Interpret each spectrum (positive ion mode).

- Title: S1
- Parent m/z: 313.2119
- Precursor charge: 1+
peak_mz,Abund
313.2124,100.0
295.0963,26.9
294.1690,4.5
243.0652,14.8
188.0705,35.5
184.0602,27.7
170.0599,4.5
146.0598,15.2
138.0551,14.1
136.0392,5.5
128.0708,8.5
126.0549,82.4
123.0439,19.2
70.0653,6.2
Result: Fragments: 184.0602 C8H10NO4+, 126.0549 C6H8NO2+, 123.0439 C7H7O2+. Tentative composition C16H29N2O4+. (p = 0.50). RT 2.7 min.

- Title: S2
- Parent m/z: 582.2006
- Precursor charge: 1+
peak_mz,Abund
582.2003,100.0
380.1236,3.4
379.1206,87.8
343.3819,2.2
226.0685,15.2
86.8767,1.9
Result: Precursor loses C8H13NO5 to 379.1206. Assigned ions: 379.1206 C13H24NaO11+, 226.0685 C8H13NNaO5+. Tentatively COC1OC(CO)C(O)C(OC2OC(CO)C(O)C(O)C2OC2OC(CO)C(O)C(O)C2NC(C)=O)C1O or a related isomer (C21H37NO16, [M+Na]+). Class: Organooxygen compounds. (p = 0.51). RT 0.3 min.

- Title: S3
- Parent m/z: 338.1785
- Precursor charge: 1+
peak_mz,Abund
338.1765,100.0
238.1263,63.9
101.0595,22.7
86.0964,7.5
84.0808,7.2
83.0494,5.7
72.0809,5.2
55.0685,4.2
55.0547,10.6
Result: Fragments with one fitting formula: 101.0595 C5H9O2+, 86.0964 C5H12N+, 55.0547 C4H7+. Candidate ion formulas, none certain: C18H28NO3S+, score 0.85. If right, neutral C18H27NO3S, [M+H]+. RT 2.4 min.

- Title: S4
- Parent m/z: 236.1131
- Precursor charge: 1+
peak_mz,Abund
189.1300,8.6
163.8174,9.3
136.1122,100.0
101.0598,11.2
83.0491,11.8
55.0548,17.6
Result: Fragments with one fitting formula: 101.0598 C5H9O2+, 83.0491 C5H7O+, 55.0548 C4H7+. RT 2.2 min.

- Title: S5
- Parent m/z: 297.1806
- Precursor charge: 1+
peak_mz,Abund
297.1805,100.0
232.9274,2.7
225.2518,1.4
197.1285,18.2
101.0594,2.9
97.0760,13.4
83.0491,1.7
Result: Main product ions: 197.1285 C10H17N2O2+, 101.0594 C5H9O2+, 97.0760 C5H9N2+, 83.0491 C5H7O+. Tentative composition C15H25N2O4+. (p = 0.63). RT 2.1 min.

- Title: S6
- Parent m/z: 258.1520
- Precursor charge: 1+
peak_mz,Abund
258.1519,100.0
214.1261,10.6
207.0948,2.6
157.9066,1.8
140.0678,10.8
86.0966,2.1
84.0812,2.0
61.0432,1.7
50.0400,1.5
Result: Fragments with one fitting formula: 86.0966 C5H12N+, 84.0812 C5H10N+. RT 2.4 min.

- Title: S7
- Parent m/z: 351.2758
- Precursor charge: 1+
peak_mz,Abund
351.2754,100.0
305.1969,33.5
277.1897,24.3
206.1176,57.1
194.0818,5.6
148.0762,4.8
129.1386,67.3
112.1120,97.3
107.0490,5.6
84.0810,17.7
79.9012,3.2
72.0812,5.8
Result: C19H35N4O2+; most likely C19H34N4O2 as [M+H]+. No structure assigned. Class: Phenols. (p = 0.79). RT 2.6 min.
Structure candidates for C19H34N4O2 [M+H]+, most likely first: NCCCNCCCCNCCCNC(=O)CCc1ccc(O)cc1: 45%; NCCCNCCCCNCCCNC(=O)CCc1ccccc1O: 6%; NCCCNCCCCNCCCNC(=O)CCc1cccc(O)c1: 5%; none of these: 44%

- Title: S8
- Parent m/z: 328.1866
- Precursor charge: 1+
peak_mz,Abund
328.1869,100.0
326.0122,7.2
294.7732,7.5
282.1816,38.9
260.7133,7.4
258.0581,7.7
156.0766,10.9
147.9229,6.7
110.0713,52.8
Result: Precursor loses CH2O2 to 282.1816. Assigned ions: 282.1816 C14H24N3O3+, 110.0713 C5H8N3+. Tentative composition C15H26N3O5+. (p = 0.66). RT 1.2 min.
Structure candidates for C15H25N3O5 [M+H]+, most likely first: O=C(CCCCCCC(O)CO)NC(Cc1cnc[nH]1)C(=O)O (in silico): 13%; O=C(CC(O)CCCCCCO)NC(Cc1cnc[nH]1)C(=O)O (in silico): 3%; none of these: 84%

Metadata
Species: Mus musculus
MS platform: Q Exactive
Method: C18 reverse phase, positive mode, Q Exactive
Strain: C57BL/6N
Time: surgery
Extract: methanol-water (1:1)
Sleep: ad libitum
Material: stool
Latitude and longitude as deposited: 42.06 N, 87.67 W
Treatment: MV
Data set: ONR Primary - Stool
Keywords: sleep, GNPS, ONR, Stool, Metabolomics
